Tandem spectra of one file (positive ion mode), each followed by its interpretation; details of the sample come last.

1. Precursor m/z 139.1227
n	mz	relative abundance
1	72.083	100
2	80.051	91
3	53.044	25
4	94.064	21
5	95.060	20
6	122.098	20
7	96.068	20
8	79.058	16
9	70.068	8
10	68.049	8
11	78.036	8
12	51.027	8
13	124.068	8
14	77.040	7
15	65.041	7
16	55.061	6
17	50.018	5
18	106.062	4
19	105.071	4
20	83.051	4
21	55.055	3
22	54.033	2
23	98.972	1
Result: Ion formula probably C8H15N2+. This scan alone may not settle the call. Much of the strong signal is not assigned to this ion. Elutes at 3.0 min.

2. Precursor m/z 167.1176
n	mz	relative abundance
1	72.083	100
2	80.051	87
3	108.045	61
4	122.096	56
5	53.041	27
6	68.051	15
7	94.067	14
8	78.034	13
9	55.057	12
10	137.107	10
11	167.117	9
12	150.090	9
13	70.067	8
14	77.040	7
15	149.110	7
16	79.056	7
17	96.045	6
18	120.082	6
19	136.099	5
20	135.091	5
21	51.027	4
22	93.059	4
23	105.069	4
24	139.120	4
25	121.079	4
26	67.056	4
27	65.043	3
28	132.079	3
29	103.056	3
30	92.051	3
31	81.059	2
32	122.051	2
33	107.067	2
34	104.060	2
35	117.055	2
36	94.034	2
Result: Ion formula probably C9H15N2O+. This ion alone may not settle the call. Elutes at 3.0 min.

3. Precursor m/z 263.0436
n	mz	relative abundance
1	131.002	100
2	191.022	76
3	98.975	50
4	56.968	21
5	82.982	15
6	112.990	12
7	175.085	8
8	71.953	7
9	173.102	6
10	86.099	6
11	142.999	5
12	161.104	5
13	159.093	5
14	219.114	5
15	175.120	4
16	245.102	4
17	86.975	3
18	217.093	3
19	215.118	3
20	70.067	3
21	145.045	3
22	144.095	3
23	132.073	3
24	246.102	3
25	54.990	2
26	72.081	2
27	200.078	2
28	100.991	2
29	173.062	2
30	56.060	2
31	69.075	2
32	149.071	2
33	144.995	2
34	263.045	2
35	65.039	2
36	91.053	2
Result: Precursor loses C5H8O4 to 131.002. Small ions: 142.999 C5H3O5+. Elutes at 3.0 min.

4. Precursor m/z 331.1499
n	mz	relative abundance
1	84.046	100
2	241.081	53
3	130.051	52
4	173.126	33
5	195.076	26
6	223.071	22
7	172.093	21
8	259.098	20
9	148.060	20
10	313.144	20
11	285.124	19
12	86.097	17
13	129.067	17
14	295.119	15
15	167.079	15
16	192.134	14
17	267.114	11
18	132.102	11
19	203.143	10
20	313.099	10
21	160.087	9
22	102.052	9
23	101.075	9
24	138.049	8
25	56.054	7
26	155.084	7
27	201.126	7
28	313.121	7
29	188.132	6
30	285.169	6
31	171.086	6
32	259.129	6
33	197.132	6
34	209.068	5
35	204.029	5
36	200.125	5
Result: Small ions: 160.087 C9H10N3+, 130.051 C5H8NO3+, 86.097 C5H12N+, 84.046 C4H6NO+. Possible markers: 86.097 (leucine or isoleucine immonium), 84.046 (glutamate or glutamine fragment). Ranked ion formulas (unconfirmed): C14H23N2O7+ (57% of fragment height). Elutes at 3.0 min.

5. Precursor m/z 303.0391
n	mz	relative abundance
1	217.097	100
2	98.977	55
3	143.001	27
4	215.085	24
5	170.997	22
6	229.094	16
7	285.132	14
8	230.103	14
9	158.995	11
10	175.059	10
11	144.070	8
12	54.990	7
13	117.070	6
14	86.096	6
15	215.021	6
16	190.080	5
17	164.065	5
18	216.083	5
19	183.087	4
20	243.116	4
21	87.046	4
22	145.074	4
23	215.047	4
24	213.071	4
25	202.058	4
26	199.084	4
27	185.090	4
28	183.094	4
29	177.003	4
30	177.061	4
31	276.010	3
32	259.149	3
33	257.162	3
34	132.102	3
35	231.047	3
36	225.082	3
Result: Precursor loses C5H8O4 to 170.997. Small ions: 86.096 C5H12N+. Elutes at 3.0 min.

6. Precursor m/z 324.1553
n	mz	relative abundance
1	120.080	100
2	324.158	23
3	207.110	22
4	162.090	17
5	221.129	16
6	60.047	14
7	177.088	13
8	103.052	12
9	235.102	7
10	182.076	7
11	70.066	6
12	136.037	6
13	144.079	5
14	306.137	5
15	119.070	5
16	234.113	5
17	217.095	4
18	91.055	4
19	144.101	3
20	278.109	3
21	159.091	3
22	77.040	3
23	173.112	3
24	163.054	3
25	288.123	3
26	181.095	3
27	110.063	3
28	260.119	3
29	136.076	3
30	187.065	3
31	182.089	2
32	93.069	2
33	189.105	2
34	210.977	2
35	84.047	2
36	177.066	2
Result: Tentatively Phe-Ala-Ser, CC(NC(=O)C(N)Cc1ccccc1)C(=O)NC(CO)C(=O)O or a related isomer (C15H21N3O5, [M+H]+). Elutes at 3.0 min.
Fragment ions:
- 70.066 C4H8N+
- 119.070 C5H11O3+
- 120.080 C8H10N+
- 177.088 C6H13N2O4+
- 221.129 C12H17N2O2+
- 234.113 C13H16NO3+
- 324.158 C15H22N3O5+ precursor
Chance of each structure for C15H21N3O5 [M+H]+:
- Phe-Ser-Ala, CC(NC(=O)C(CO)NC(=O)C(N)Cc1ccccc1)C(=O)O 15%
- Ser-Phe-Ala, CC(NC(=O)C(Cc1ccccc1)NC(=O)C(N)CO)C(=O)O 10%
- Ala-Ser-Phe, CC(N)C(=O)NC(CO)C(=O)NC(Cc1ccccc1)C(=O)O 6%
- Ala-Phe-Ser, CC(N)C(=O)NC(Cc1ccccc1)C(=O)NC(CO)C(=O)O 5%
- Phe-Ala-Ser, CC(NC(=O)C(N)Cc1ccccc1)C(=O)NC(CO)C(=O)O 4%
- something else 60%

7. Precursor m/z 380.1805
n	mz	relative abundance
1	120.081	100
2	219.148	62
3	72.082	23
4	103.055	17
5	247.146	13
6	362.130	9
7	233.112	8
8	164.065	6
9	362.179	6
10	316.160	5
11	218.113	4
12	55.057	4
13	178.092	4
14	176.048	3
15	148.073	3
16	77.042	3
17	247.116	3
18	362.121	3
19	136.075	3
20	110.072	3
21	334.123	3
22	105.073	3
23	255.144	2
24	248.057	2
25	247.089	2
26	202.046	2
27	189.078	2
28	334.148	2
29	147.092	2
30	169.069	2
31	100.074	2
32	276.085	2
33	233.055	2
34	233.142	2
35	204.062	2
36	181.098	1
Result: Tentatively Val-Phe-Asp, CC(C)C(N)C(=O)NC(Cc1ccccc1)C(=O)NC(CC(=O)O)C(=O)O or a related isomer (C18H25N3O6, [M+H]+). Likely class: Polypeptides. Elutes at 3.0 min.
Fragment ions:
- 103.055 C8H7+
- 120.081 C8H10N+
- 218.113 C8H16N3O4+
- 219.148 C13H19N2O+
- 233.112 C9H17N2O5+
- 247.146 C14H19N2O2+
Chance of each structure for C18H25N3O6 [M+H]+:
- Val-Phe-Asp, CC(C)C(N)C(=O)NC(Cc1ccccc1)C(=O)NC(CC(=O)O)C(=O)O 57%
- something else 43%

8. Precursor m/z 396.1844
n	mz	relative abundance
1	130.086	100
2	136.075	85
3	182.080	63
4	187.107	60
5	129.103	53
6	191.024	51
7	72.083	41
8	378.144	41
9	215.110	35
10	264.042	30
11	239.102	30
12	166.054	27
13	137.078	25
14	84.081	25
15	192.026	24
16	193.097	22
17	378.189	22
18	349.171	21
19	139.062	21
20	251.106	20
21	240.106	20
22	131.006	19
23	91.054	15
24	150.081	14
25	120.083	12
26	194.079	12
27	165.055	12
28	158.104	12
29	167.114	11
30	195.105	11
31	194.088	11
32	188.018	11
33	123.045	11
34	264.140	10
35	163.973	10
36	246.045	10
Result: Small ions: 129.103 C6H13N2O+, 123.045 C7H7O2+, 91.054 C7H7+, 84.081 C5H10N+. Possible markers: 91.054 (benzyl or tropylium), 84.081 (lysine or pipecolate immonium). Elutes at 3.0 min.

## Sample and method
Source given for the study: vinegar
MS platform: Agilent 5977B,  TripleTOF5600
This injection: material: commercial vinegar
Dataset: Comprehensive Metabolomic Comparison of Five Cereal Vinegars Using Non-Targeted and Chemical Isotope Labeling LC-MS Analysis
Tags: GC-MS, LC-MS
Repository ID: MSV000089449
